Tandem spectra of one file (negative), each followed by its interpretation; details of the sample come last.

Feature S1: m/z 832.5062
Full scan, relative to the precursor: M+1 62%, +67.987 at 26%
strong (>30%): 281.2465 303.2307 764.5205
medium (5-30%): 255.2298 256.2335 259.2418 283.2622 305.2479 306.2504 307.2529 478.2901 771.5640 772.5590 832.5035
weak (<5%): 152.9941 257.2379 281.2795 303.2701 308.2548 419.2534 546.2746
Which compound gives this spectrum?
Likely the lipid PE 38:5 (C43H76NO8P, [M-H+HCOONa]-). Another ion of the same compound would help confirm this. Observed at 571 s. Collision energy 25.
Assigned peaks: m/z 259.2418 C19H31-; m/z 281.2465 C18H33O2-; m/z 283.2622 C18H35O2-; m/z 303.2307 C20H31O2-; m/z 764.5205 C43H75NO8P-; m/z 832.5035 C44H76NNaO10P- precursor

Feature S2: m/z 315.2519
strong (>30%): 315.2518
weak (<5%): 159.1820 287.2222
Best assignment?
Composition C18H35O4-; not identified further. A better scan would help confirm this. Observed at 572 s. Collision energy 25.

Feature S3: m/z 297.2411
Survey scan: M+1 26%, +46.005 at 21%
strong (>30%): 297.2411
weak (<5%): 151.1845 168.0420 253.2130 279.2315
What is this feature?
Best ion formula, uncertain: C18H33O3-. Observed at 572 s. Collision energy 25.

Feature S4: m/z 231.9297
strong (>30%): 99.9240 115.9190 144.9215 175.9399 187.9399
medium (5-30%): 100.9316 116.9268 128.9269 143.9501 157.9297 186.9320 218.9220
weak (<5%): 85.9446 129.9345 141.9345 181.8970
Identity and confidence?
Reads as inorganic or metal-containing ion. Observed at 573 s. Collision energy 25.

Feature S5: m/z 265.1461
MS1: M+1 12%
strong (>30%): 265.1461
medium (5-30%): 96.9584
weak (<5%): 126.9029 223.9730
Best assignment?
Best ion formula, uncertain: C12H25O4S-. Observed at 576 s. Collision energy 25.
Assigned peaks: m/z 96.9584 HO4S-; m/z 265.1461 C12H25O4S- precursor
Possible structures for C12H26O4S [M-H]- (probability): Dodecyl sulfate, CCCCCCCCCCCCOS(=O)(=O)O: 0.30; not listed: 0.70

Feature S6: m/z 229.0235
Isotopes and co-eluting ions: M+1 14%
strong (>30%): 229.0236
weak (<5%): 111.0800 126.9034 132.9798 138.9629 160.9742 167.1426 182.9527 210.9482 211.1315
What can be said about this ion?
Reads as inorganic or metal-containing ion. Observed at 578 s. Collision energy 25.

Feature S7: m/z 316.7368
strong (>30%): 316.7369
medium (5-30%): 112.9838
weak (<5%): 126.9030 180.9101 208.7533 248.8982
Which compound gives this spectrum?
Reads as inorganic or metal-containing ion. Observed at 578 s. Collision energy 25.

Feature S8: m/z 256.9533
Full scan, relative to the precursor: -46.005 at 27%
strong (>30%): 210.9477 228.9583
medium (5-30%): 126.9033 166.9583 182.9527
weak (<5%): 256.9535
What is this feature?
Reads as inorganic or metal-containing ion. Observed at 579 s. Collision energy 25.

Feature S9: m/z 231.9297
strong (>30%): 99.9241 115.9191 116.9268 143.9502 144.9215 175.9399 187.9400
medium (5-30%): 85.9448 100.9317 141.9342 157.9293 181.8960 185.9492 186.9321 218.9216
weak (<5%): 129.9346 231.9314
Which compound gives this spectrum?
Reads as inorganic or metal-containing ion. Observed at 580 s. Collision energy 25.

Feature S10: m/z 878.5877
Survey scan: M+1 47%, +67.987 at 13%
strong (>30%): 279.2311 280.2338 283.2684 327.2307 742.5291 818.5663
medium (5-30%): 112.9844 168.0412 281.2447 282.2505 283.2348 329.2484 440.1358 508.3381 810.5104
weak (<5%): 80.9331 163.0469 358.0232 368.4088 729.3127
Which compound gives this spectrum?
Likely the lipid PC 40:6 (C48H84NO8P, [M+HCOO]-). Observed at 580 s. Collision energy 25.
Assigned peaks: m/z 168.0412 C4H11NO4P-; m/z 279.2311 C18H31O2-; m/z 327.2307 C22H31O2-; m/z 742.5291 C48H73NO3P-; m/z 818.5663 C47H81NO8P-

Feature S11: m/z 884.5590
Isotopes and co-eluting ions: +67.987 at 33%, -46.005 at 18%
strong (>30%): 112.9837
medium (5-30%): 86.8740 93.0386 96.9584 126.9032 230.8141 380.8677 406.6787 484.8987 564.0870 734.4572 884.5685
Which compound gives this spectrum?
Best ion formula, uncertain: C45H84NNaO12P-. Another ion of the same compound would help confirm this. Much of the strong signal is not assigned to this ion. Observed at 581 s. Collision energy 25.

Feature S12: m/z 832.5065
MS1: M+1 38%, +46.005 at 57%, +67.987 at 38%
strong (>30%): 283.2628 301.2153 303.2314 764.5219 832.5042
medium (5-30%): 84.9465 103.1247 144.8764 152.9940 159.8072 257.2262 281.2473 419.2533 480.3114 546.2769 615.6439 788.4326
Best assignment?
Likely the lipid PE 38:5 (C43H76NO8P, [M-H+HCOONa]-). Another ion of the same compound would help confirm this. Observed at 582 s. Collision energy 25.
Assigned peaks: m/z 257.2262 C19H29-; m/z 281.2473 C18H33O2-; m/z 283.2628 C18H35O2-; m/z 301.2153 C20H29O2-; m/z 303.2314 C20H31O2-; m/z 546.2769 C24H46NNaO9P-; m/z 832.5042 C44H76NNaO10P- precursor

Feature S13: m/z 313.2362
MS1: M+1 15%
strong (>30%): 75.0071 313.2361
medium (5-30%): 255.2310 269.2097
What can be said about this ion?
Ion C18H33O4-, likely [M-H]- of C18H34O4; structure open. Observed at 582 s. Collision energy 25.

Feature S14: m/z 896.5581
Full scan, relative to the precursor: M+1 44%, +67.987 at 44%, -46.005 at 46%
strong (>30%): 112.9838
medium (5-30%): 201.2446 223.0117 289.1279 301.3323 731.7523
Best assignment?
Best ion formula, uncertain: C48H83NO12P-. Another ion of the same compound would help confirm this. Much of the strong signal is not assigned to this ion. Observed at 583 s. Collision energy 25.

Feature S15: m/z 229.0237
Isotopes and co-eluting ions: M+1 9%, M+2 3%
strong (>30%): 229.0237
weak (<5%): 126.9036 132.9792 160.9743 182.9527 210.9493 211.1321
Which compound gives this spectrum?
Reads as inorganic or metal-containing ion. Observed at 585 s. Collision energy 25.

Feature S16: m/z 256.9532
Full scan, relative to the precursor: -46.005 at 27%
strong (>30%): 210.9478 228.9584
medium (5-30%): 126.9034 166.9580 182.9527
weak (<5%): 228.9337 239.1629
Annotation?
Reads as inorganic or metal-containing ion. Observed at 586 s. Collision energy 25.

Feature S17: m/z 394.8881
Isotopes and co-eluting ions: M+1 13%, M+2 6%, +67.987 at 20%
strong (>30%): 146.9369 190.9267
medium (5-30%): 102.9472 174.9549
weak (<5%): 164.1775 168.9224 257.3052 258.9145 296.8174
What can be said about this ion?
Reads as inorganic or metal-containing ion. Observed at 586 s. Collision energy 25.

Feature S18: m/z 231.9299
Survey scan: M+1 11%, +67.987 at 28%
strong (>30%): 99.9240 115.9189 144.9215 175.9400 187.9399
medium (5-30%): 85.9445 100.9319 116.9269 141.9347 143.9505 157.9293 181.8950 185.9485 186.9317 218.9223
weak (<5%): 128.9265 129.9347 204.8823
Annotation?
Reads as inorganic or metal-containing ion. Observed at 587 s. Collision energy 25.

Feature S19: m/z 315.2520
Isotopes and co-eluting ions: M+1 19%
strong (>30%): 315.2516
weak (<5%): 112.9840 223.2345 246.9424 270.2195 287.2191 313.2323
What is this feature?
Composition C18H35O4-; not identified further. A better scan would help confirm this. Observed at 587 s. Collision energy 25.

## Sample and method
Organism: Mus musculus
Instrument: Thermo Q Exactive Plus Orbitrap
Preparation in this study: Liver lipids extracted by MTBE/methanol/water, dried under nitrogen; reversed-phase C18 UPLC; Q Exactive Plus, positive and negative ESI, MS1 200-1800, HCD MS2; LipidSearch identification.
Sample metadata: method: negative mode, reversed phase C18; time: 16 weeks; treatment: normal diet; material: liver; genotype: LBP overexpression knock-in (LBP KI/KI)
Study: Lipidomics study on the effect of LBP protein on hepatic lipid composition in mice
